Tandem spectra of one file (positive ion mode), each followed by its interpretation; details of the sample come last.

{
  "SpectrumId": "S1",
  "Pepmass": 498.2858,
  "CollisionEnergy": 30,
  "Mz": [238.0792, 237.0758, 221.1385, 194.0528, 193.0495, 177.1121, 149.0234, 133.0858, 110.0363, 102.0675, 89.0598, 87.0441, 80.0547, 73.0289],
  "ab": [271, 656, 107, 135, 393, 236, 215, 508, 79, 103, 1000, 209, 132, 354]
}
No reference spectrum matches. No confident formula. Low-mass fragments fit 89.0598 C4H9O2+, 87.0441 C4H7O2+, 73.0289 C3H5O2+. Often a marker: 89.0598 (polyethylene glycol unit); isomers are possible. The spectrum may be mixed. Eluted at 619 s.

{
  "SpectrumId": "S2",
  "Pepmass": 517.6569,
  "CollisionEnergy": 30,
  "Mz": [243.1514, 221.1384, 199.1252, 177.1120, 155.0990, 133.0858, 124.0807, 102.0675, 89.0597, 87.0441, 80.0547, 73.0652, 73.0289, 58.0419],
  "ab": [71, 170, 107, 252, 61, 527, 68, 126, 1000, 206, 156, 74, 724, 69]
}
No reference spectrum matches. No confident formula. Low-mass fragments fit 89.0597 C4H9O2+, 87.0441 C4H7O2+, 73.0652 C4H9O+, 73.0289 C3H5O2+. Often a marker: 89.0597 (polyethylene glycol unit); isomers are possible. The spectrum may be mixed. Eluted at 622 s.

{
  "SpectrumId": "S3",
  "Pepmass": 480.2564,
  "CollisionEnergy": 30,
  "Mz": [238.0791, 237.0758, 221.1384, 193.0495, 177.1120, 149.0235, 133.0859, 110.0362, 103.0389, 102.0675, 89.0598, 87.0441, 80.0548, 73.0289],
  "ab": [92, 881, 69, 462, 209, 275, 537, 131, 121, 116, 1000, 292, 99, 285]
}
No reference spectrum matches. No confident formula. Low-mass fragments fit 103.0389 C4H7O3+, 89.0598 C4H9O2+, 87.0441 C4H7O2+, 73.0289 C3H5O2+. Often a marker: 89.0598 (polyethylene glycol unit); isomers are possible. The spectrum may be mixed. Eluted at 619 s.

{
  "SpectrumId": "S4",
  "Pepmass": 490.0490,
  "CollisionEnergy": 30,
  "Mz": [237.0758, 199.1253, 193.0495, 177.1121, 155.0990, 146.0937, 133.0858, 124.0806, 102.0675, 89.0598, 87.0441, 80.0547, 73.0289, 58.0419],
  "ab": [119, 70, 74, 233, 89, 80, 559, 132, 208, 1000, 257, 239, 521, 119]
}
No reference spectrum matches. No confident formula. Low-mass fragments fit 89.0598 C4H9O2+, 87.0441 C4H7O2+, 73.0289 C3H5O2+. Often a marker: 89.0598 (polyethylene glycol unit); isomers are possible. The spectrum may be mixed. Eluted at 620 s.

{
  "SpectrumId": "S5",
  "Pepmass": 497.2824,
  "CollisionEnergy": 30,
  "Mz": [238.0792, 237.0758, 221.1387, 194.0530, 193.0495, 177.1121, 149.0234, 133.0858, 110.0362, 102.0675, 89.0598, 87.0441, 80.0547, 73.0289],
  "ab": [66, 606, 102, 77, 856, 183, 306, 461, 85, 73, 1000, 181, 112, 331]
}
Reads as multiply charged ion. Another ion of the same compound would help confirm this. The spectrum may be mixed. Eluted at 616 s.

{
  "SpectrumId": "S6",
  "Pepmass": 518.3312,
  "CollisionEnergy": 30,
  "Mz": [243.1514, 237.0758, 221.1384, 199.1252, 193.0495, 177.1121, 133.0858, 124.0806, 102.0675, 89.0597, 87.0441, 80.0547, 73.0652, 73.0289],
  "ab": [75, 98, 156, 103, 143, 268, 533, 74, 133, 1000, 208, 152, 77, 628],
  "label": ["", "C12H13O5+", "C10H21O5+", "", "C10H9O4+", "C8H17O4+", "", "", "", "C4H9O2+", "C4H7O2+", "", "C4H9O+", "C3H5O2+"]
}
Ion formula probably C26H48NO9+. This spectrum alone may not be enough to confirm it. The spectrum may be mixed. Eluted at 622 s.

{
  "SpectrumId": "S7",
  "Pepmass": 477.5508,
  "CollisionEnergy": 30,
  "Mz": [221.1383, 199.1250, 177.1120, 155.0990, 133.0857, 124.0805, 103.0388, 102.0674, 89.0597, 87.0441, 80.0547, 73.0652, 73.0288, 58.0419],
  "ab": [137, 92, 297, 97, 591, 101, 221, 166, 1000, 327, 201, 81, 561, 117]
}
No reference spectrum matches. No confident formula. Low-mass fragments fit 103.0388 C4H7O3+, 89.0597 C4H9O2+, 87.0441 C4H7O2+, 73.0652 C4H9O+, 73.0288 C3H5O2+. Often a marker: 89.0597 (polyethylene glycol unit); isomers are possible. The spectrum may be mixed. Eluted at 617 s.

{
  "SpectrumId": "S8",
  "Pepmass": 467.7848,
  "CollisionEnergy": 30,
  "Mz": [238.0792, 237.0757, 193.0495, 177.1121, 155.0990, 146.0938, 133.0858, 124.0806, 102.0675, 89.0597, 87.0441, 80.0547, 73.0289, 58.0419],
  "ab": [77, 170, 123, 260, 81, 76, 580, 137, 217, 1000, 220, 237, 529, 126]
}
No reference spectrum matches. No confident formula. Low-mass fragments fit 89.0597 C4H9O2+, 87.0441 C4H7O2+, 73.0289 C3H5O2+. Often a marker: 89.0597 (polyethylene glycol unit); isomers are possible. The spectrum may be mixed. Eluted at 614 s.

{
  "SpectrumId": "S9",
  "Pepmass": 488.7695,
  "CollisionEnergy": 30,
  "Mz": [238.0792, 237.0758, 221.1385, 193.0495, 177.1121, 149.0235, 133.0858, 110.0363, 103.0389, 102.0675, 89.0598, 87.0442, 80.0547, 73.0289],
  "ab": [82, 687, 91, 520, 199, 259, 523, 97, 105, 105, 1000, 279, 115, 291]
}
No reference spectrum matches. No confident formula. Low-mass fragments fit 103.0389 C4H7O3+, 89.0598 C4H9O2+, 87.0442 C4H7O2+, 73.0289 C3H5O2+. Often a marker: 89.0598 (polyethylene glycol unit); isomers are possible. The spectrum may be mixed. Eluted at 618 s.

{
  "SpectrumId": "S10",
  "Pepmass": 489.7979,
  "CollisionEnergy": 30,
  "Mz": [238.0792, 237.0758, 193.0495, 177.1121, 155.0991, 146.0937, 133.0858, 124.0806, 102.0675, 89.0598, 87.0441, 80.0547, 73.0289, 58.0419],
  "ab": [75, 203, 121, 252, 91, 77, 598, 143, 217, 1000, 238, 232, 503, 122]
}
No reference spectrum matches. No confident formula. Low-mass fragments fit 89.0598 C4H9O2+, 87.0441 C4H7O2+, 73.0289 C3H5O2+. Often a marker: 89.0598 (polyethylene glycol unit); isomers are possible. The spectrum may be mixed. Eluted at 620 s.

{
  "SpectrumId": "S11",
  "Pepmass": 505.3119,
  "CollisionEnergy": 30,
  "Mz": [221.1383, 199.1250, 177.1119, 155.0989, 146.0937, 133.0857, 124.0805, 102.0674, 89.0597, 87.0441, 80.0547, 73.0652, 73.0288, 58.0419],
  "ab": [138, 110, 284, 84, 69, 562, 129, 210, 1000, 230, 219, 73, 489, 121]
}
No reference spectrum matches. No confident formula. Low-mass fragments fit 89.0597 C4H9O2+, 87.0441 C4H7O2+, 73.0652 C4H9O+, 73.0288 C3H5O2+. Often a marker: 89.0597 (polyethylene glycol unit); isomers are possible. The spectrum may be mixed. Eluted at 623 s.

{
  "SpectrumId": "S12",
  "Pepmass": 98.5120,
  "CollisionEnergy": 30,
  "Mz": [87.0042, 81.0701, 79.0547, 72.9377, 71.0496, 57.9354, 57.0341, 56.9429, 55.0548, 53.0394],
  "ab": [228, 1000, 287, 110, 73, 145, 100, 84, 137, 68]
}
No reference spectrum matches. No confident formula. Eluted at 619 s.

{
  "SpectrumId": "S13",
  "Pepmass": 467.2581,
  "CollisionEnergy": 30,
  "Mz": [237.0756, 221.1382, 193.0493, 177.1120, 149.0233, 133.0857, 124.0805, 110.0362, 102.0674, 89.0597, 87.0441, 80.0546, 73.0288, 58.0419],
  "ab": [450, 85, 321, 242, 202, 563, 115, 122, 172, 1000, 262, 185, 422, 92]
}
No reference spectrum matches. Tentative formulas, best first: C22H44O6PS+ (88% of fragment height). Low-mass fragments fit 89.0597 C4H9O2+, 87.0441 C4H7O2+, 73.0288 C3H5O2+. Often a marker: 89.0597 (polyethylene glycol unit); isomers are possible. The spectrum may be mixed. Eluted at 615 s.

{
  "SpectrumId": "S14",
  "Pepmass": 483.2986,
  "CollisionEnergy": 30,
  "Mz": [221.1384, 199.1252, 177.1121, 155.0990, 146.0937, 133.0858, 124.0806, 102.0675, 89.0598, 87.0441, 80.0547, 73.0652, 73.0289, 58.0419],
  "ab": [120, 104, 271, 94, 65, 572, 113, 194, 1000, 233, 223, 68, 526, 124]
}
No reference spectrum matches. Tentative formulas, best first: C23H49O6P2+ (85% of fragment height). Low-mass fragments fit 89.0598 C4H9O2+, 87.0441 C4H7O2+, 73.0652 C4H9O+, 73.0289 C3H5O2+. Often a marker: 89.0598 (polyethylene glycol unit); isomers are possible. The spectrum may be mixed. Eluted at 616 s.

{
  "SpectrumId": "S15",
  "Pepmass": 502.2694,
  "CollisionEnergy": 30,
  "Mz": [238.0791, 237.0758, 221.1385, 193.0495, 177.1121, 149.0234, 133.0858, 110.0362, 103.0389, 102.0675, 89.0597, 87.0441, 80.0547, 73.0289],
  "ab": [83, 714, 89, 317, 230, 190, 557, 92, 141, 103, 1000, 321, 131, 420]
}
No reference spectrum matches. Tentative formulas, best first: C22H46ClNO7P+ (87% of fragment height). Low-mass fragments fit 103.0389 C4H7O3+, 89.0597 C4H9O2+, 87.0441 C4H7O2+, 73.0289 C3H5O2+. Often a marker: 89.0597 (polyethylene glycol unit); isomers are possible. The spectrum may be mixed. Eluted at 624 s.

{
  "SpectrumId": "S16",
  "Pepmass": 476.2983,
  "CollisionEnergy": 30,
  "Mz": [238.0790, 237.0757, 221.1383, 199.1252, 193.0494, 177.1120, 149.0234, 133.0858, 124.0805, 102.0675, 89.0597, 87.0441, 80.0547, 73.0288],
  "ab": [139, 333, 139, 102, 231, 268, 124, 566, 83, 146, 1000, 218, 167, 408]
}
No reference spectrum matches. No confident formula. Low-mass fragments fit 89.0597 C4H9O2+, 87.0441 C4H7O2+, 73.0288 C3H5O2+. Often a marker: 89.0597 (polyethylene glycol unit); isomers are possible. The spectrum may be mixed. Eluted at 615 s.

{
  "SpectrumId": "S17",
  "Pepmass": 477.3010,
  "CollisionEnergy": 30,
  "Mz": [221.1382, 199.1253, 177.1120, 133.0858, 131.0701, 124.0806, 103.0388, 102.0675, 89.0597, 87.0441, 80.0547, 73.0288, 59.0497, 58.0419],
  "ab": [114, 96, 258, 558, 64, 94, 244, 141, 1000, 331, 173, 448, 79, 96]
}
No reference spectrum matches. No confident formula. Low-mass fragments fit 131.0701 C6H11O3+, 103.0388 C4H7O3+, 89.0597 C4H9O2+, 87.0441 C4H7O2+, 73.0288 C3H5O2+, 59.0497 C3H7O+. Often a marker: 89.0597 (polyethylene glycol unit); isomers are possible. The spectrum may be mixed. Eluted at 617 s.

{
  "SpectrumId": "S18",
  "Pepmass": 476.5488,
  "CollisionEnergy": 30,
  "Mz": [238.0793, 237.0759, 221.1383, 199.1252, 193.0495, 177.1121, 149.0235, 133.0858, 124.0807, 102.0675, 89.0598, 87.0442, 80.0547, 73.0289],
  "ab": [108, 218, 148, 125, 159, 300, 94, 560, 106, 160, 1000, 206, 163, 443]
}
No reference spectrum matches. No confident formula. Low-mass fragments fit 89.0598 C4H9O2+, 87.0442 C4H7O2+, 73.0289 C3H5O2+. Often a marker: 89.0598 (polyethylene glycol unit); isomers are possible. The spectrum may be mixed. Eluted at 614 s.

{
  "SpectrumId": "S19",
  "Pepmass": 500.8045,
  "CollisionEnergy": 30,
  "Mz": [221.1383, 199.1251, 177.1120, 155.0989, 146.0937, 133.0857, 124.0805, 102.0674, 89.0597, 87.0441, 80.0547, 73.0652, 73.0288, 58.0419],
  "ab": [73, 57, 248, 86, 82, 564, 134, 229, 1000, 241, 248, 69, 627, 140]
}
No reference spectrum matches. No confident formula. Low-mass fragments fit 89.0597 C4H9O2+, 87.0441 C4H7O2+, 73.0652 C4H9O+, 73.0288 C3H5O2+. Often a marker: 89.0597 (polyethylene glycol unit); isomers are possible. The spectrum may be mixed. Eluted at 623 s.

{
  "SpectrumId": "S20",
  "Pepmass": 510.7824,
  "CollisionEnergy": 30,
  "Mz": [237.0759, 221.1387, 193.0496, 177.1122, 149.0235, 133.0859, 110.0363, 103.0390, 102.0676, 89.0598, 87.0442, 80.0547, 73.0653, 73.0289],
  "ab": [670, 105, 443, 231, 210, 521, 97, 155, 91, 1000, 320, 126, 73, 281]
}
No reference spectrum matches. No confident formula. Low-mass fragments fit 103.0390 C4H7O3+, 89.0598 C4H9O2+, 87.0442 C4H7O2+, 73.0653 C4H9O+, 73.0289 C3H5O2+. Often a marker: 89.0598 (polyethylene glycol unit); isomers are possible. The spectrum may be mixed. Eluted at 623 s.

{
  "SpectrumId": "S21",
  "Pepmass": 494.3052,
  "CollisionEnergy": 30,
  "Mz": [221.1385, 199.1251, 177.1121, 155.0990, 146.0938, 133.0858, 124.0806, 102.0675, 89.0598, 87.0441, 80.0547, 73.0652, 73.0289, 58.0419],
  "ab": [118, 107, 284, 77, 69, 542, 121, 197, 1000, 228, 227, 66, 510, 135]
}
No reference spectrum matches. No confident formula. Low-mass fragments fit 89.0598 C4H9O2+, 87.0441 C4H7O2+, 73.0652 C4H9O+, 73.0289 C3H5O2+. Often a marker: 89.0598 (polyethylene glycol unit); isomers are possible. The spectrum may be mixed. Eluted at 619 s.

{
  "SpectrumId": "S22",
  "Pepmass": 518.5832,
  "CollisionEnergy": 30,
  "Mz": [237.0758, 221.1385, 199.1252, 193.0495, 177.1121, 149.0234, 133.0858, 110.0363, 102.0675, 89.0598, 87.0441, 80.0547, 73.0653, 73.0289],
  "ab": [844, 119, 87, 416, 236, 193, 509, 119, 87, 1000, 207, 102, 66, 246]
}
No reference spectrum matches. No confident formula. Low-mass fragments fit 89.0598 C4H9O2+, 87.0441 C4H7O2+, 73.0653 C4H9O+, 73.0289 C3H5O2+. Often a marker: 89.0598 (polyethylene glycol unit); isomers are possible. The spectrum may be mixed. Eluted at 625 s.

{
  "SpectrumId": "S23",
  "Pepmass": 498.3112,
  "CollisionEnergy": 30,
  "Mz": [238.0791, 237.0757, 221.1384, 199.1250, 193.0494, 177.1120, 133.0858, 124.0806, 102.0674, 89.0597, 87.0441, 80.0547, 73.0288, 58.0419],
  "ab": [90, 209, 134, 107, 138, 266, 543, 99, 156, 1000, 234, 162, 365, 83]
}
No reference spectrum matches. No confident formula. Low-mass fragments fit 89.0597 C4H9O2+, 87.0441 C4H7O2+, 73.0288 C3H5O2+. Often a marker: 89.0597 (polyethylene glycol unit); isomers are possible. The spectrum may be mixed. Eluted at 620 s.

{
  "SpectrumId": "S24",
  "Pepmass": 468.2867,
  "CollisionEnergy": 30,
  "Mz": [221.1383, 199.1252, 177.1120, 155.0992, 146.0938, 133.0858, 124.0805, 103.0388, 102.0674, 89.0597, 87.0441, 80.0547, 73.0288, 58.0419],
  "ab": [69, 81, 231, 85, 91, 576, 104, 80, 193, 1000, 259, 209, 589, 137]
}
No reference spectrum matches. Tentative formulas, best first: C25H43NO5P+ (78% of fragment height). Low-mass fragments fit 103.0388 C4H7O3+, 89.0597 C4H9O2+, 87.0441 C4H7O2+, 73.0288 C3H5O2+. Often a marker: 89.0597 (polyethylene glycol unit); isomers are possible. The spectrum may be mixed. Eluted at 615 s.

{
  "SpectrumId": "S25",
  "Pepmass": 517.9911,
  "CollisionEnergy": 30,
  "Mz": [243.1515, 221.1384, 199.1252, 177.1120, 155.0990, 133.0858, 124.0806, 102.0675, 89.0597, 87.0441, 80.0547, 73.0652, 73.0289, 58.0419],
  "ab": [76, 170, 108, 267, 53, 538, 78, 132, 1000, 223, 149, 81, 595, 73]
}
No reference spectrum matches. No confident formula. Low-mass fragments fit 89.0597 C4H9O2+, 87.0441 C4H7O2+, 73.0652 C4H9O+, 73.0289 C3H5O2+. Often a marker: 89.0597 (polyethylene glycol unit); isomers are possible. The spectrum may be mixed. Eluted at 622 s.

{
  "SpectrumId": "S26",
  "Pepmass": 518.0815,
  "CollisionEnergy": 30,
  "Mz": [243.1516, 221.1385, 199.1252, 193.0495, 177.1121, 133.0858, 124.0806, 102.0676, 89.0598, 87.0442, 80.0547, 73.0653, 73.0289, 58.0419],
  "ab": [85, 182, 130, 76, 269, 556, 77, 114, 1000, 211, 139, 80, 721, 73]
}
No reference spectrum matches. Tentative formulas, best first: C16H26NO14P2+ (92% of fragment height). Low-mass fragments fit 89.0598 C4H9O2+, 87.0442 C4H7O2+, 73.0653 C4H9O+, 73.0289 C3H5O2+. Often a marker: 89.0598 (polyethylene glycol unit); isomers are possible. The spectrum may be mixed. Eluted at 621 s.

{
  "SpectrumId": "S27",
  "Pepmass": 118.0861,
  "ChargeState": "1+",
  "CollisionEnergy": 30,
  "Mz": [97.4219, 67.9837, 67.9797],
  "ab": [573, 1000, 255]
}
Ion formula probably C5H12NO2+. A better scan would help confirm this. Much of the strong signal is not assigned to this ion. Eluted at 615 s.

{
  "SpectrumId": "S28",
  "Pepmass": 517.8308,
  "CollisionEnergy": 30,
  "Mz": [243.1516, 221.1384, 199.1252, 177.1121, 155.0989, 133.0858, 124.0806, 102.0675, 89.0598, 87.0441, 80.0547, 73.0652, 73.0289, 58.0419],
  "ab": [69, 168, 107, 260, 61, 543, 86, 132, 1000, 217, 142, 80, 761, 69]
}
Reads as multiply charged ion. Another ion of the same compound would help confirm this. The spectrum may be mixed. Eluted at 621 s.

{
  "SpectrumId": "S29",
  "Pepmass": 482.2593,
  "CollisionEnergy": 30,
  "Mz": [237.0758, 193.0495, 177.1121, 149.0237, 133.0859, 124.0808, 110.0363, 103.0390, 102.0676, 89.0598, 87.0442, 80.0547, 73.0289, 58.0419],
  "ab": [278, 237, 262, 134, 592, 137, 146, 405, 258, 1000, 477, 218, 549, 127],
  "label": ["C12H13O5+", "C10H9O4+", "C8H17O4+", "C8H5O3+", "", "", "C6H6O2+•", "C4H7O3+", "", "C4H9O2+", "C4H7O2+", "", "C3H5O2+", ""]
}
Ion formula probably C21H40NO11+. This spectrum alone may not be enough to confirm it. The spectrum may be mixed. Eluted at 623 s.

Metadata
Acquired on: Thermo Scientific Q Exactive Plus
MassIVE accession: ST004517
